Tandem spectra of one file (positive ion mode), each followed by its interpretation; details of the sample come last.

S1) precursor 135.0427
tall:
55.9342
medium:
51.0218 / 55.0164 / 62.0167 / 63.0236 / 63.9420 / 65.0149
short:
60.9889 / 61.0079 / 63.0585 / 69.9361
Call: Tentative composition C8H7O2+. Some main peaks are unassigned, so the spectrum may be mixed. Retention 0.2 min.

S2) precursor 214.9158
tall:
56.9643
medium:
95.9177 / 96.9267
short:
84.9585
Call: Reads as inorganic or metal-containing ion. Retention 0.3 min.

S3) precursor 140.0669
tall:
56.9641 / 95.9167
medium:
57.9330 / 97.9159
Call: Tentative composition C5H11NNaO2+. Another ion of the same compound would help confirm this. Some main peaks are unassigned, so the spectrum may be mixed. Retention 0.3 min.

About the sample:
Sample origin: Antarctic bacteria
Instrument: Agilent QTOF
Sample metadata: medium: M1
Project: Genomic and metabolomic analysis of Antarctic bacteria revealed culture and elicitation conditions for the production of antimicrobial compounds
Tags: Metabolome, Antarctic, Bacteria
